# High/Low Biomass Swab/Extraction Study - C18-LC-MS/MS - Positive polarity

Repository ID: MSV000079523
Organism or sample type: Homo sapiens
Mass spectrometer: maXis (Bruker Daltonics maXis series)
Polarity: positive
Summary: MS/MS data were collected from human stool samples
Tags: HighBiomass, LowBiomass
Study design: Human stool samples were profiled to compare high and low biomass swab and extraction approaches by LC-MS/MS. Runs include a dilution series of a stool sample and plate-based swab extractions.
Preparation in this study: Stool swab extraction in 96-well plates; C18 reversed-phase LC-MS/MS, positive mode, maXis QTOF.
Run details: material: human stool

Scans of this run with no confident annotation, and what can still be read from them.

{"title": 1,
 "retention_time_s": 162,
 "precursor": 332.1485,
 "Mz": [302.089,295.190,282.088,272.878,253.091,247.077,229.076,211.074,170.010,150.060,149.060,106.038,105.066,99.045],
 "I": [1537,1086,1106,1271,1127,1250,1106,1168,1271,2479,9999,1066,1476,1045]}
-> Tentative composition C18H22NO5+. A better scan would help confirm this.
Assigned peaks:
  247.077 C17H11O2+ (CH11NO3 lost)
  211.074 C14H11O2+
  149.060 C9H9O2+
  99.045 C5H7O2+

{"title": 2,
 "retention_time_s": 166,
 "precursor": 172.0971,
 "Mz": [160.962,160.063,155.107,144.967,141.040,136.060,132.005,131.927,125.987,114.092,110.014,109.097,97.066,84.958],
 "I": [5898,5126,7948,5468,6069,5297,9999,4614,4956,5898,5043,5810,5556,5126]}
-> Tentative composition C8H14NO3+. Much of the strong signal is not assigned to this ion.

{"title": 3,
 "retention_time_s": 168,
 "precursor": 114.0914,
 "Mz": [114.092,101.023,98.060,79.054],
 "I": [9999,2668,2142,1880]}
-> Ion C6H12NO+, likely [M+H]+ of C6H11NO; structure open.
Chance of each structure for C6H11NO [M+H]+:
  0.05 6-oxabicyclo[3.1.1]heptan-2-amine, NC1CCC2CC1O2
  0.04 4-methoxy-3-methylbut-3-en-2-imine, COC=C(C)C(C)=N
  0.03 8-oxa-3-azabicyclo[3.2.1]octane, C1CC2CNCC1O2
  0.88 none of these
Assigned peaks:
  114.092 C6H12NO+ (precursor)
  98.060 C5H8NO+ (CH4 lost)
  79.054 C6H7+ (H2O + NH3 lost)
